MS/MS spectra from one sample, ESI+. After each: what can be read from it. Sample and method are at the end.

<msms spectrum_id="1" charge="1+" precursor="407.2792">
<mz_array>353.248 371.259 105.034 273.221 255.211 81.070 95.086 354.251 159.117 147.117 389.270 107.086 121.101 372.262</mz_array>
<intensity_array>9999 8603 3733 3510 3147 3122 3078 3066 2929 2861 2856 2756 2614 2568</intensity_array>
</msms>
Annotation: Neutral losses: H2O to 389.270, 2 H2O to 371.259, 3 H2O to 353.248. Small ions: 159.117 C12H15+, 147.117 C11H15+, 121.101 C9H13+, 107.086 C8H11+, 95.086 C7H11+, 81.070 C6H9+. Formula: undetermined. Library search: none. Retention time: 3.1 min.

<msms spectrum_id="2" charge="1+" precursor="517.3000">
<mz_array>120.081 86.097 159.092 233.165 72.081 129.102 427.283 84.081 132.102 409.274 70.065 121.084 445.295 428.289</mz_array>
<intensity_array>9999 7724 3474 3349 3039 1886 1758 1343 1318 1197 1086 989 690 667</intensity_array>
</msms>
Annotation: Small ions: 159.092 C10H11N2+, 120.081 C8H10N+, 86.097 C5H12N+, 84.081 C5H10N+, 72.081 C4H10N+, 70.065 C4H8N+. Commonly read as 159.092 (tryptophan immonium), 120.081 (phenylalanine immonium), 86.097 (leucine or isoleucine immonium), though other structures fit. Formula: undetermined. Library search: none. Retention time: 3.0 min.

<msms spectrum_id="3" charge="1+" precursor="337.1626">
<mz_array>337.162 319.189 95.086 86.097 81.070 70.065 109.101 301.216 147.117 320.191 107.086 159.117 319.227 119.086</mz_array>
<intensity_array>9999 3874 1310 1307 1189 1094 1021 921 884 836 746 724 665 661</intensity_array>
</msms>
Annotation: Small ions: 159.117 C12H15+, 147.117 C11H15+, 119.086 C9H11+, 109.101 C8H13+, 107.086 C8H11+, 95.086 C7H11+, 86.097 C5H12N+, 81.070 C6H9+, 70.065 C4H8N+. Commonly read as 86.097 (leucine or isoleucine immonium), 70.065 (proline immonium), though other structures fit. Formula: undetermined. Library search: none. Retention time: 3.0 min.

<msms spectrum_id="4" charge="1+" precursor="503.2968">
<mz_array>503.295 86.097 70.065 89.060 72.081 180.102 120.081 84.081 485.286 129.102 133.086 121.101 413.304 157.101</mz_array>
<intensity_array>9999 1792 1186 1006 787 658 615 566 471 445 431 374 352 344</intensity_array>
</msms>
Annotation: Neutral losses: H2O to 485.286. Tentative formulas, best first: C24H43N2O9+ 0.55. The first would be C24H42N2O9 as [M+H]+. If C24H43N2O9+: peaks explained: 485.286 C24H41N2O8+, 413.304 C22H41N2O5+, 180.102 C10H14NO2+, 157.101 C12H13+, 133.086 C6H13O3+, 129.102 C6H13N2O+, 121.101 C9H13+, 120.081 C8H10N+, 89.060 C4H9O2+, 86.097 C5H12N+, 84.081 C5H10N+, 72.081 C4H10N+, 70.065 C4H8N+. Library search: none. Retention time: 3.0 min.

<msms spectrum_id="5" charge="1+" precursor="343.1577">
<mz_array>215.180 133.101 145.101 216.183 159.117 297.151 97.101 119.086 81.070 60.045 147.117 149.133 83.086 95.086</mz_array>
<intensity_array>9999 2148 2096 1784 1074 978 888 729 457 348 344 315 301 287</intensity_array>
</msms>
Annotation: Small ions: 159.117 C12H15+, 145.101 C11H13+, 133.101 C10H13+, 119.086 C9H11+, 97.101 C7H13+. Formula: undetermined. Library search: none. Retention time: 3.1 min.

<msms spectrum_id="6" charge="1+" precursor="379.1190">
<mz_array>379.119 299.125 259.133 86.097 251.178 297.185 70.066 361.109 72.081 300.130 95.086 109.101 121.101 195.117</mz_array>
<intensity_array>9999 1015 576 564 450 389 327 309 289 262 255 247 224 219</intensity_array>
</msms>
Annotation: Neutral losses: H2O to 361.109. Small ions: 121.101 C9H13+, 109.101 C8H13+, 95.086 C7H11+, 86.097 C5H12N+, 72.081 C4H10N+, 70.066 C4H8N+. Commonly read as 86.097 (leucine or isoleucine immonium), 70.066 (proline immonium), though other structures fit. Formula: undetermined. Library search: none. Retention time: 2.9 min.

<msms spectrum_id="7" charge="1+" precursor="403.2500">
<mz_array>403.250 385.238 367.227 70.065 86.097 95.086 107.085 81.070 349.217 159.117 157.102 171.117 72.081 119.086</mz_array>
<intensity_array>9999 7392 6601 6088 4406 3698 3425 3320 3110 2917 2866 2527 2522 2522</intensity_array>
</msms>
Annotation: Neutral losses: 2 H2O to 367.227, 3 H2O to 349.217. Small ions: 171.117 C13H15+, 159.117 C12H15+, 157.102 C12H13+, 119.086 C9H11+, 107.085 C8H11+, 95.086 C7H11+, 86.097 C5H12N+, 81.070 C6H9+, 72.081 C4H10N+, 70.065 C4H8N+. Commonly read as 86.097 (leucine or isoleucine immonium), 70.065 (proline immonium), though other structures fit. Formula: undetermined. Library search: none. Retention time: 3.0 min.

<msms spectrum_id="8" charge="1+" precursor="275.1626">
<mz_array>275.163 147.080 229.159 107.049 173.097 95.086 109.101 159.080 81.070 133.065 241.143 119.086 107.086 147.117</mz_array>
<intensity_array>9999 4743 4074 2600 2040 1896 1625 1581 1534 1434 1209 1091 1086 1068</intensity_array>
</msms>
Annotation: [M+H]+ of C17H22O3; best candidate, uncertain: Podocarpic acid, CC1(C(=O)O)CCCC2(C)c3cc(O)ccc3CCC12. Retention time: 3.0 min.
Chance of each structure for C17H22O3 [M+H]+: Podocarpic acid, CC1(C(=O)O)CCCC2(C)c3cc(O)ccc3CCC12 (0.54); 13-Hydroxy-8,11,13-podocarpatrien-18-oic acid, CC1(C(=O)O)CCCC2(C)c3ccc(O)cc3CCC12 (0.16); none of these (0.30)
Assigned peaks: m/z 81.070 C6H9+ (C11H14O3 lost); m/z 95.086 C7H11+ (C10H12O3 lost); m/z 107.049 C7H7O+ (C10H16O2 lost); m/z 107.086 C8H11+ (C9H12O3 lost); m/z 109.101 C8H13+ (C9H10O3 lost); m/z 119.086 C9H11+ (C8H12O3 lost); m/z 133.065 C9H9O+ (C8H14O2 lost); m/z 147.080 C10H11O+ (C7H12O2 lost); m/z 147.117 C11H15+ (C6H8O3 lost); m/z 159.080 C11H11O+ (C6H12O2 lost); m/z 173.097 C12H13O+ (C5H10O2 lost); m/z 229.159 C16H21O+ (CH2O2 lost); m/z 275.163 C17H23O3+ (precursor)

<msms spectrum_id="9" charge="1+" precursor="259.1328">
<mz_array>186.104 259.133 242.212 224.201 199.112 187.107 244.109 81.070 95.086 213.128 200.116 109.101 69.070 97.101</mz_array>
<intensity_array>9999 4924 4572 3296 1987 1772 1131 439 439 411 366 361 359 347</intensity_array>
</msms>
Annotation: Likely formula C16H18O3 ([M+H]+, ion C16H19O3+). Retention time: 3.0 min.
Assigned peaks: m/z 81.070 C6H9+ (C10H10O3 lost); m/z 95.086 C7H11+ (C9H8O3 lost); m/z 186.104 C13H14O+•; m/z 199.112 C14H15O+ (C2H4O2 lost); m/z 213.128 C15H17O+ (CH2O2 lost); m/z 244.109 C15H16O3+•; m/z 259.133 C16H19O3+ (precursor)

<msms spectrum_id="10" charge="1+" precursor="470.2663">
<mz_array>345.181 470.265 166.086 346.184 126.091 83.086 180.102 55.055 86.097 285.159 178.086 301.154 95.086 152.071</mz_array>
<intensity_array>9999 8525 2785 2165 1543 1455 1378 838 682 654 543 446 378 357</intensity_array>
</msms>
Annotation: Small ions: 86.097 C5H12N+, 83.086 C6H11+, 55.055 C4H7+. Formula: undetermined. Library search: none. Retention time: 3.1 min.

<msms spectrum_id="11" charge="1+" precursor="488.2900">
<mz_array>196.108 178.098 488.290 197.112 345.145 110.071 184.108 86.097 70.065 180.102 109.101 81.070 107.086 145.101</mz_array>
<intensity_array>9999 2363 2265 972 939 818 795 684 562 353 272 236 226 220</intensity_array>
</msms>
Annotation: Small ions: 86.097 C5H12N+, 70.065 C4H8N+. Formula: undetermined. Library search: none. Retention time: 3.1 min.

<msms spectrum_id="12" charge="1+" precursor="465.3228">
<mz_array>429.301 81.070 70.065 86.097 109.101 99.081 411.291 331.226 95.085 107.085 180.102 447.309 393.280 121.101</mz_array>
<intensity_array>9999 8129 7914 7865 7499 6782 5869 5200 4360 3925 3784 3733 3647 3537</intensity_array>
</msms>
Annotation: Neutral losses: 2 H2O to 429.301, 3 H2O to 411.291. Small ions: 121.101 C9H13+, 109.101 C8H13+, 107.085 C8H11+, 95.085 C7H11+, 86.097 C5H12N+, 81.070 C6H9+, 70.065 C4H8N+. Commonly read as 86.097 (leucine or isoleucine immonium), 70.065 (proline immonium), though other structures fit. Formula: undetermined. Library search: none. Retention time: 3.0 min.

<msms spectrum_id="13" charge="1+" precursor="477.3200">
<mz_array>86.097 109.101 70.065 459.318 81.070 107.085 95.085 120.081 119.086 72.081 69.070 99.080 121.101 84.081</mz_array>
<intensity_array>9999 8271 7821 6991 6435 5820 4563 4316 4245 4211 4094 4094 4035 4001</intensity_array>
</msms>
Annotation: Small ions: 121.101 C9H13+, 120.081 C8H10N+, 119.086 C9H11+, 109.101 C8H13+, 107.085 C8H11+, 95.085 C7H11+, 86.097 C5H12N+, 84.081 C5H10N+, 81.070 C6H9+, 72.081 C4H10N+, 70.065 C4H8N+, 69.070 C5H9+. Commonly read as 120.081 (phenylalanine immonium), 86.097 (leucine or isoleucine immonium), 84.081 (lysine or pipecolate immonium), though other structures fit. Formula: undetermined. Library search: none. Retention time: 3.0 min.

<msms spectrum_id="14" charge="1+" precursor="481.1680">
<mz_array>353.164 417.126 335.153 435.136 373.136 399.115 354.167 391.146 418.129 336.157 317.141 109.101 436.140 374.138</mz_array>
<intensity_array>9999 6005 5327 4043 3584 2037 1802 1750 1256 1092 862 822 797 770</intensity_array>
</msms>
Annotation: Small ions: 109.101 C8H13+. Formula: undetermined. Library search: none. Retention time: 3.1 min.

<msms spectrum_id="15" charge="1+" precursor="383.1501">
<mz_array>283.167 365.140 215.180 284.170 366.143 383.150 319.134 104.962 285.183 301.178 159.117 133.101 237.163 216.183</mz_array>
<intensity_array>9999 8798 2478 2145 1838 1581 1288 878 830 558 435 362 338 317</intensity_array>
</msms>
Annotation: Tentative composition C17H28NaO6S+. Retention time: 3.1 min.
Assigned peaks: m/z 104.962 H2NaO3S+; m/z 159.117 C12H15+; m/z 215.180 C16H23+ (CH5NaO6S lost); m/z 285.183 C17H26NaO2+ (H2O4S lost); m/z 301.178 C17H26NaO3+ (H2O3S lost); m/z 319.134 C16H24NaO3S+ (CH2O2 + H2O lost); m/z 365.140 C17H26NaO5S+ (H2O lost); m/z 383.150 C17H28NaO6S+ (precursor)

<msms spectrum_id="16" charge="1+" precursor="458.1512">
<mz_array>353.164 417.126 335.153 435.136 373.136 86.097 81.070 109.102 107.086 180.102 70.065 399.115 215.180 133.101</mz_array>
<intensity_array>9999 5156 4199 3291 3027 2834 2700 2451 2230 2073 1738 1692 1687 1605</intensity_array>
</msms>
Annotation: Tentative formulas, best first: C21H29KN3O4S+ 0.70. The first would be C21H29N3O4S as [M+K]+. If C21H29KN3O4S+: fragment formulas: 417.126 C19H26KN2O4S+, 399.115 C19H24KN2O3S+, 373.136 C18H26KN2O2S+, 353.164 C19H26KN2O2+, 335.153 C19H24KN2O+, 215.180 C16H23+, 180.102 C10H14NO2+, 133.101 C10H13+, 109.102 C8H13+, 107.086 C8H11+, 86.097 C5H12N+, 81.070 C6H9+, 70.065 C4H8N+. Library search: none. Retention time: 3.1 min.

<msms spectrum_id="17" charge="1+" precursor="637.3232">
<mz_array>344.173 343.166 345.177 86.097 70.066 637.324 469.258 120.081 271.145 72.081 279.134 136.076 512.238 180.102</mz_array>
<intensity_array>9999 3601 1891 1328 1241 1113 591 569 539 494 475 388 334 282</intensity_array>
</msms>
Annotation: Likely formula C17H22N2O4 ([2M+H]+, ion C34H45N4O8+). This ion alone may not settle the call. Retention time: 3.0 min.
Assigned peaks: m/z 70.066 C4H8N+; m/z 72.081 C4H10N+; m/z 86.097 C5H12N+; m/z 120.081 C8H10N+; m/z 271.145 C16H19N2O2+; m/z 279.134 C14H19N2O4+; m/z 343.166 C19H23N2O4+; m/z 344.173 C19H24N2O4+•; m/z 637.324 C34H45N4O8+ (precursor)

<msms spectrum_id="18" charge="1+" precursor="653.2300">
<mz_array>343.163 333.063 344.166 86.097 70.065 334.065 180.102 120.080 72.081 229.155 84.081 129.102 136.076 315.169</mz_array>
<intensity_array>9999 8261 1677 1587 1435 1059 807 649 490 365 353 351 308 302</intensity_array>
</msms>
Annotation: Small ions: 120.080 C8H10N+, 86.097 C5H12N+, 70.065 C4H8N+. Commonly read as 86.097 (leucine or isoleucine immonium), though other structures fit. Formula: undetermined. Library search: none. Retention time: 3.1 min.

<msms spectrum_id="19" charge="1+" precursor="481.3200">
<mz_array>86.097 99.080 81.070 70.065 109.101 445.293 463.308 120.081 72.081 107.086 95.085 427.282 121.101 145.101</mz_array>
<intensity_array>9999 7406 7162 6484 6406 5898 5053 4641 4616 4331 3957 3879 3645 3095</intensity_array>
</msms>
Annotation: Neutral losses: H2O to 463.308. Small ions: 145.101 C11H13+, 121.101 C9H13+, 120.081 C8H10N+, 109.101 C8H13+, 107.086 C8H11+, 95.085 C7H11+, 86.097 C5H12N+, 81.070 C6H9+, 72.081 C4H10N+, 70.065 C4H8N+. Commonly read as 120.081 (phenylalanine immonium), 86.097 (leucine or isoleucine immonium), 70.065 (proline immonium), though other structures fit. Formula: undetermined. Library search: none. Retention time: 3.0 min.

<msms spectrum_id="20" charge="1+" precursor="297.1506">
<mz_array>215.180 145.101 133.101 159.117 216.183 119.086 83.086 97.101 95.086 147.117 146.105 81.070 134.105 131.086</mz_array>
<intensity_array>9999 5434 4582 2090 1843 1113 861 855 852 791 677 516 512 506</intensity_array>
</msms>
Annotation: Small ions: 159.117 C12H15+, 147.117 C11H15+, 145.101 C11H13+, 133.101 C10H13+, 131.086 C10H11+, 119.086 C9H11+, 97.101 C7H13+, 95.086 C7H11+, 83.086 C6H11+, 81.070 C6H9+. Formula: undetermined. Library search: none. Retention time: 3.1 min.

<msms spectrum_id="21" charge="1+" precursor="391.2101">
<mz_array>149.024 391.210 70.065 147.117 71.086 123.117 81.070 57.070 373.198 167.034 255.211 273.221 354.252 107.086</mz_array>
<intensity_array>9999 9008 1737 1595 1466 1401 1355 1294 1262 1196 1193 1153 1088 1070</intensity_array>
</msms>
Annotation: Neutral losses: H2O to 373.198. Small ions: 147.117 C11H15+, 123.117 C9H15+, 107.086 C8H11+, 81.070 C6H9+, 71.086 C5H11+, 70.065 C4H8N+, 57.070 C4H9+. Commonly read as 70.065 (proline immonium), though other structures fit. Formula: undetermined. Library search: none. Retention time: 3.1 min.

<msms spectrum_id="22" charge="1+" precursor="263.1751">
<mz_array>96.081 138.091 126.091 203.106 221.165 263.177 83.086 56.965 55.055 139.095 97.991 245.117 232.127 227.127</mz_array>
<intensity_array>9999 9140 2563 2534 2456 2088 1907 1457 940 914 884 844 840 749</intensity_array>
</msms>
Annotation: Tentative composition C15H23N2O2+. Retention time: 3.0 min.
Assigned peaks: m/z 55.055 C4H7+; m/z 83.086 C6H11+ (C9H12N2O2 lost); m/z 96.081 C6H10N+ (C9H13NO2 lost); m/z 126.091 C7H12NO+ (C8H11NO lost); m/z 138.091 C8H12NO+ (C7H11NO lost); m/z 203.106 C13H15O2+ (C2H8N2 lost); m/z 221.165 C13H21N2O+ (C2H2O lost); m/z 263.177 C15H23N2O2+ (precursor)

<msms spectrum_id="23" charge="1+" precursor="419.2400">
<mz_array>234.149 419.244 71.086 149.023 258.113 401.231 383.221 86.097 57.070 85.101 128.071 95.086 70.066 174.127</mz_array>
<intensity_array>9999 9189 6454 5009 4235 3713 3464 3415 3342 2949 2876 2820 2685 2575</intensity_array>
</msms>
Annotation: Neutral losses: H2O to 401.231, 2 H2O to 383.221. Small ions: 174.127 C12H16N+, 95.086 C7H11+, 86.097 C5H12N+, 85.101 C6H13+, 71.086 C5H11+, 70.066 C4H8N+, 57.070 C4H9+. Commonly read as 86.097 (leucine or isoleucine immonium), 70.066 (proline immonium), though other structures fit. Formula: undetermined. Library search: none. Retention time: 3.0 min.

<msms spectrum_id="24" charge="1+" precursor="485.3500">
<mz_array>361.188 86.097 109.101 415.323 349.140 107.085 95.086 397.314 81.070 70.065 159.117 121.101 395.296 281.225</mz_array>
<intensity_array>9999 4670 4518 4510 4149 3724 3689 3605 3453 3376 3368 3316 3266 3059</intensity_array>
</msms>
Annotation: Small ions: 159.117 C12H15+, 121.101 C9H13+, 109.101 C8H13+, 107.085 C8H11+, 95.086 C7H11+, 86.097 C5H12N+, 81.070 C6H9+, 70.065 C4H8N+. Commonly read as 86.097 (leucine or isoleucine immonium), 70.065 (proline immonium), though other structures fit. Formula: undetermined. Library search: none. Retention time: 3.0 min.

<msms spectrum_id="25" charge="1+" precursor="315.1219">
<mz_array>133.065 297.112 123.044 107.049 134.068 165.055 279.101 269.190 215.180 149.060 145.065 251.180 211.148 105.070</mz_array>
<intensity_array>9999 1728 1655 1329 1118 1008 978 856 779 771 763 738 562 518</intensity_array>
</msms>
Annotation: [M+H]+ of C18H18O5; a weak lead is 6-Hydroxyenterolactone, O=C1OCC(Cc2cccc(O)c2)C1Cc1cc(O)ccc1O or something close to it. Class: Furanoid lignans. Retention time: 3.1 min.
Chance of each structure for C18H18O5 [M+H]+: 5-Hydroxyenterolactone, O=C1OCC(Cc2cccc(O)c2)C1Cc1cc(O)cc(O)c1 (0.26); 4'-Hydroxyenterolactone, O=C1OCC(Cc2ccc(O)c(O)c2)C1Cc1cccc(O)c1 (0.10); 4-Hydroxyenterolactone, O=C1OCC(Cc2cccc(O)c2)C1Cc1ccc(O)c(O)c1 (0.08); 6'-Hydroxyenterolactone, O=C1OCC(Cc2cc(O)ccc2O)C1Cc1cccc(O)c1 (0.04); 6-Hydroxyenterolactone, O=C1OCC(Cc2cccc(O)c2)C1Cc1cc(O)ccc1O (0.04); none of these (0.48)
Assigned peaks: m/z 105.070 C8H9+; m/z 107.049 C7H7O+; m/z 123.044 C7H7O2+ (C11H12O3 lost); m/z 133.065 C9H9O+ (C9H10O4 lost); m/z 145.065 C10H9O+ (C8H10O4 lost); m/z 149.060 C9H9O2+ (C9H10O3 lost); m/z 165.055 C9H9O3+ (C9H10O2 lost); m/z 279.101 C18H15O3+ (2 H2O lost); m/z 297.112 C18H17O4+ (H2O lost)

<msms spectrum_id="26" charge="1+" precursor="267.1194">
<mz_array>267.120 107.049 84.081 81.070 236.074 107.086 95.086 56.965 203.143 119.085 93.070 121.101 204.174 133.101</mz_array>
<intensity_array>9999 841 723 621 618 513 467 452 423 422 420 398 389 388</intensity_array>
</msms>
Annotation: Small ions: 121.101 C9H13+, 107.086 C8H11+, 95.086 C7H11+, 93.070 C7H9+, 81.070 C6H9+. Formula: undetermined. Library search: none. Retention time: 3.0 min.

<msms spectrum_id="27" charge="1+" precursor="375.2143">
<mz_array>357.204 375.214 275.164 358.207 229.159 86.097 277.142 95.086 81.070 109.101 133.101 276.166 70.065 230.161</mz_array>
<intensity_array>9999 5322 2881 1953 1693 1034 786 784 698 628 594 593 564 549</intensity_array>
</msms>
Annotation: Neutral losses: H2O to 357.204. Small ions: 133.101 C10H13+, 109.101 C8H13+, 95.086 C7H11+, 86.097 C5H12N+, 81.070 C6H9+, 70.065 C4H8N+. Formula: undetermined. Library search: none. Retention time: 3.0 min.

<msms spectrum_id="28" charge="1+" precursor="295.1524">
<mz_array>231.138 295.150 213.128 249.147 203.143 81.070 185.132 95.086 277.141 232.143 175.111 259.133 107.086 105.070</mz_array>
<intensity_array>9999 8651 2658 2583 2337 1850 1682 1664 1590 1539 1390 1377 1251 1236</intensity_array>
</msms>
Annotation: Neutral losses: H2O to 277.141, 2 H2O to 259.133, CH2O2 to 249.147. Tentative formulas, best first: C16H23O5+ 0.58. The first would be C16H22O5 as [M+H]+. If C16H23O5+: fragments: 259.133 C16H19O3+, 231.138 C15H19O2+, 213.128 C15H17O+, 203.143 C14H19O+, 185.132 C14H17+, 175.111 C12H15O+, 107.086 C8H11+, 105.070 C8H9+, 95.086 C7H11+, 81.070 C6H9+. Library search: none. Retention time: 3.0 min.

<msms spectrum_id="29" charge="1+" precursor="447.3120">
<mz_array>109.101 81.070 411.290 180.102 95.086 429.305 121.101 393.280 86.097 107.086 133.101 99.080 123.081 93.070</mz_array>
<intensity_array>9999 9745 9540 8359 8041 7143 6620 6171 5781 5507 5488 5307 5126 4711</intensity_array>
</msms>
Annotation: Neutral losses: 2 H2O to 411.290, 3 H2O to 393.280. Small ions: 133.101 C10H13+, 123.081 C8H11O+, 121.101 C9H13+, 109.101 C8H13+, 107.086 C8H11+, 95.086 C7H11+, 93.070 C7H9+, 86.097 C5H12N+, 81.070 C6H9+. Commonly read as 86.097 (leucine or isoleucine immonium), though other structures fit. Formula: undetermined. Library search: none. Retention time: 3.1 min.

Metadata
Sample origin: Rattus norvegicus
Instrument: Q Exactive
Material: feces
Study: ONR RatStudy
Tags: Sleep Deprivation
